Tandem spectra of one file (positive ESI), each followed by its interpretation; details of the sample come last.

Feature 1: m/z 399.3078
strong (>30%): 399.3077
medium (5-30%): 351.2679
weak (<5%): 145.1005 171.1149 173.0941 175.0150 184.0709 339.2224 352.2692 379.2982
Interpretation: Low-mass fragments fit 145.1005 C11H13+. No formula scored well. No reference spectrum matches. Retention 455 s.

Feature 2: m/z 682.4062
strong (>30%): 184.0726 499.3396 500.3453 623.3323 [C31H53NaO9P+ loss of C3H9N]
medium (5-30%): 86.0971 [C5H12N+] 146.9814 [C2H5NaO4P+] 501.3502 624.3353 625.3412 682.4048 [C34H62NNaO9P+ precursor]
Interpretation: A weak lead: PC 26:3;O, C34H62NO9P, [M+Na]+. Confidence 0.72. Retention 435 s.

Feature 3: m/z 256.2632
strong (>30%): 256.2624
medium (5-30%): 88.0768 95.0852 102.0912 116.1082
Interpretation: Ion formula C16H34NO+; adduct and structure open. A better scan would help confirm this. Retention 463 s.

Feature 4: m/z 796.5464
strong (>30%): 184.0724 613.4804 737.4734 [C39H71NaO9P+ loss of C3H9N] 796.5466 [C42H80NNaO9P+ precursor]
medium (5-30%): 146.9814 [C2H5NaO4P+] 611.4654 614.4847 615.4900 738.4758 739.4822
Interpretation: Ion formula probably C42H80NNaO9P+. Confidence 0.64. Retention 537 s.

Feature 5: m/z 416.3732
strong (>30%): 132.1018 [C6H14NO2+] 311.2950 [C20H39O2+]
medium (5-30%): 86.0985 114.0915 [C6H12NO+] 133.1065 150.1130 [C6H16NO3+] 184.0717 312.2975 416.3742 [C24H50NO4+ precursor]
weak (<5%): 187.1115
Interpretation: Ion formula probably C24H50NO4+. This ion alone may not settle the call. Confidence 0.74. Retention 441 s.

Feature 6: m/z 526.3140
strong (>30%): 184.0727 341.3047 [C21H41O3+]
medium (5-30%): 155.0101 [C3H8O5P+] 173.0206 [C3H10O6P+] 185.0757 342.3082 354.3003 [C21H40NO3+]
weak (<5%): 88.0406 98.9851 124.9998
Interpretation: A weak lead: LPS 18:0, C24H48NO9P, [M+H]+. Confidence 0.57. Retention 414 s.

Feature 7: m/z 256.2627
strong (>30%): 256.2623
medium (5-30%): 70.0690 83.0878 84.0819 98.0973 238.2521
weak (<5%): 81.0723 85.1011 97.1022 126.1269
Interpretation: Ion formula C16H34NO+; adduct and structure open. A better scan would help confirm this. Retention 519 s.

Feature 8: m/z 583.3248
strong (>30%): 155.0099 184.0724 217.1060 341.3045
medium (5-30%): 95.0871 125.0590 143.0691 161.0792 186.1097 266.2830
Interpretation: No formula scored well. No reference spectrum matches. Retention 413 s.

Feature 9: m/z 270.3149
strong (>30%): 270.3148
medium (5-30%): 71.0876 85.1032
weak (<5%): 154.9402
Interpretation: Ion formula C18H40N+; adduct and structure open. Retention 435 s.

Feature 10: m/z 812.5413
strong (>30%): 184.0726 629.4759 753.4687 [C39H71NaO10P+ loss of C3H9N] 812.5422 [C42H80NNaO10P+ precursor]
medium (5-30%): 146.9813 [C2H5NaO4P+] 185.0759 630.4796 754.4725
weak (<5%): 755.4741 810.5987
Interpretation: Ion formula probably C42H80NNaO10P+. Class: Glycerophospholipids. Confidence 0.62. Retention 506 s.

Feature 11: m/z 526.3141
strong (>30%): 184.0729 341.3044 [C21H41O3+]
medium (5-30%): 88.0404 98.9842 [H4O4P+] 104.1076 [C5H14NO+] 155.0099 [C3H8O5P+] 173.0197 [C3H10O6P+] 342.3078 354.2994 [C21H40NO3+] 421.2678
Interpretation: A weak lead: LPS 18:0, C24H48NO9P, [M+H]+. Confidence 0.57. Retention 442 s.

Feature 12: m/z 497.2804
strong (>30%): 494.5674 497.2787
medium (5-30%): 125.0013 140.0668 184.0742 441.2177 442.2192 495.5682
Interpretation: Ion formula probably C24H41N4O5S+. A better scan would help confirm this. Retention 464 s.

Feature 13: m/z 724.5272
strong (>30%): 184.0725 361.2738 [C23H37O3+] 721.5090 722.5106
medium (5-30%): 146.9802 362.2764 364.2616 539.3708 542.4909 [C36H64NO2+] 666.4839 [C38H69NO6P+ loss of C3H6O]
Interpretation: Ion formula C41H75NO7P+; adduct and structure open. Class: Glycerophospholipids. Confidence 0.99. Retention 468 s.

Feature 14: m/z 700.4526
strong (>30%): 184.0725
medium (5-30%): 517.3871 641.3793 [C32H59NaO9P+ loss of C3H9N] 700.4545 [C35H68NNaO9P+ precursor]
weak (<5%): 146.9818 185.0755 339.2889 518.3887 642.3822
Interpretation: Ion formula C35H68NNaO9P+; adduct and structure open. Class: Glycerophospholipids. A better scan would help confirm this. Confidence 0.96. Retention 482 s.

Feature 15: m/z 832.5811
strong (>30%): 184.0724
medium (5-30%): 146.9817 185.0760 649.5159 653.4757 654.4783 773.5078 [C45H74O8P+ loss of C3H9N] 777.4664 778.4704 832.5817 [C48H83NO8P+ precursor]
Interpretation: Probably PC 40:7, C48H82NO8P, as [M+H]+. A better scan would help confirm this. Confidence 0.74. Retention 525 s.

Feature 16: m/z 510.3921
strong (>30%): 104.1077 [C5H14NO+] 184.0726 510.3914 [C26H57NO6P+ precursor]
medium (5-30%): 86.0972 [C5H12N+] 124.9997 [C2H6O4P+] 181.0262 [C5H10O5P+] 185.0751 240.0994 [C8H19NO5P+] 507.3337 508.3763
Interpretation: Likely formula C26H56NO6P ([M+H]+, ion C26H57NO6P+). A better scan would help confirm this. Confidence 0.92. Retention 433 s.

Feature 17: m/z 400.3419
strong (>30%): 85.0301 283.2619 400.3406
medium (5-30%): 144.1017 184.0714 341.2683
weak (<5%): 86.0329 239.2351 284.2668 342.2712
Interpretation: Ion formula C23H46NO4+; adduct and structure open. A better scan would help confirm this. Retention 408 s.

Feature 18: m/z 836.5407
strong (>30%): 184.0725 653.4750
medium (5-30%): 146.9812 654.4778 655.4879 [C34H72O9P+] 777.4684 [C43H70O10P+ loss of C3H9N] 778.4717 779.4811 834.5933 836.5406 [C46H79NO10P+ precursor]
Interpretation: Likely formula C46H78NO10P ([M+H]+, ion C46H79NO10P+). Class: Glycerophospholipids. A better scan would help confirm this. Confidence 0.72. Retention 521 s.

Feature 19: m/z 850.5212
strong (>30%): 184.0725 667.4552 791.4474 [C41H69NaO11P+ loss of C3H9N]
medium (5-30%): 185.0761 668.4587 669.4680 792.4500 793.4615 [C41H71NaO11P+ loss of C3H7N] 794.4717 850.5209 [C44H78NNaO11P+ precursor]
Interpretation: Ion formula probably C44H78NNaO11P+. This ion alone may not settle the call. Confidence 0.56. Retention 497 s.

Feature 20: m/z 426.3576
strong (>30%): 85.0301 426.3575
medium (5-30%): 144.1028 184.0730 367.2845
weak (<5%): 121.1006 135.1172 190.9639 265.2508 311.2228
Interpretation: Ion formula C25H48NO4+; adduct and structure open. A better scan would help confirm this. Retention 418 s.

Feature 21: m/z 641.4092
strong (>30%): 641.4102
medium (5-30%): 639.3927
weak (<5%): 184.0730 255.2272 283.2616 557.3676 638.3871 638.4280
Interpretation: Formula candidates: C31H61O13+, score 0.31. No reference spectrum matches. Retention 507 s.

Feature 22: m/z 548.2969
strong (>30%): 146.9814 [C2H5NaO4P+] 184.0724 207.9972 [C3H8NNaO6P+] 341.3049 [C21H41O3+] 461.2646 548.2956 [C24H48NNaO9P+ precursor]
medium (5-30%): 342.3074 443.2546 [C23H40O6P+] 462.2650 487.2799 [C23H45NaO7P+ loss of CH3NO2]
Interpretation: A weak lead: LPS 18:0, C24H48NO9P, [M+Na]+. Confidence 0.65. Retention 416 s.

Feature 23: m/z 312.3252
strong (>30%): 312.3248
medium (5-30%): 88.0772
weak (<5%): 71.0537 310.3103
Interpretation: Ion formula C20H42NO+; adduct and structure open. A better scan would help confirm this. Retention 529 s.

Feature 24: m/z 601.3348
strong (>30%): 341.3046 [C21H41O3+]
medium (5-30%): 155.0096 [C3H8O5P+] 342.3074
weak (<5%): 98.9847 173.0200 184.0727 261.0375 267.2661 335.0740 343.3114
Interpretation: Probably LPI 18:0, C27H53O12P, as [M+H]+. Confidence 0.78. Retention 411 s.

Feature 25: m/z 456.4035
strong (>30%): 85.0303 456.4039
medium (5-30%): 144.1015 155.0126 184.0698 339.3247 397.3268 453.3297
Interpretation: Ion formula C27H54NO4+; adduct and structure open. Retention 488 s.

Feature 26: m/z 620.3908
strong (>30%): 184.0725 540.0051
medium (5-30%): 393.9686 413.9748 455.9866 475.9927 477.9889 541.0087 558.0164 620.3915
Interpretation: Ion formula probably C31H59NO9P+. Retention 415 s.

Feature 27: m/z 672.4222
strong (>30%): 184.0729 489.3548
medium (5-30%): 146.9813 [C2H5NaO4P+] 185.0770 490.3578 613.3483 [C30H55NaO9P+ loss of C3H9N] 614.3524 672.4219 [C33H64NNaO9P+ precursor]
weak (<5%): 86.0978 467.3731 [C28H51O5+]
Interpretation: Ion formula probably C33H64NNaO9P+. Confidence 0.63. Retention 444 s.

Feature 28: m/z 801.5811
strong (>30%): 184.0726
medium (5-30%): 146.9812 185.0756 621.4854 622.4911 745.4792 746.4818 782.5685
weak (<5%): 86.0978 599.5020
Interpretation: A weak lead: PC 36:3;O, C44H82NO9P, [M+H]+. The selected precursor is its M+1 isotope peak. Confidence 0.51. Retention 546 s.

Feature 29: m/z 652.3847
strong (>30%): 184.0726 467.3730 [C28H51O5+]
medium (5-30%): 81.0714 185.0765 201.1120 [C10H17O4+] 341.3035 [C21H41O3+] 468.3757 511.3985 [C30H55O6+] 650.4409
weak (<5%): 267.2674 [C18H35O+]
Interpretation: Likely formula C31H58NO11P ([M+H]+, ion C31H59NO11P+). Class: Glycerophospholipids. Confidence 0.84. Retention 454 s.

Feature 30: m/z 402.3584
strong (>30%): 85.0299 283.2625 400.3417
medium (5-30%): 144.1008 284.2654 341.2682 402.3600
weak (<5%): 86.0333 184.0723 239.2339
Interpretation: Ion formula C23H48NO4+; adduct and structure open. A better scan would help confirm this. Retention 407 s.

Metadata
Organism or sample type: Mus musculus
Acquired on: impact
Preparation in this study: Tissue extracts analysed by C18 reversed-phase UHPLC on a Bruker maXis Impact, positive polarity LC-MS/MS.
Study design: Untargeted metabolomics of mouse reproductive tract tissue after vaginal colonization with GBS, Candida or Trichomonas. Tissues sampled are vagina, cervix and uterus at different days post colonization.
Material: uterus
Method: C18 RP-UHPLC positive maXis Impact
Treatment: Candida colonization
Keywords: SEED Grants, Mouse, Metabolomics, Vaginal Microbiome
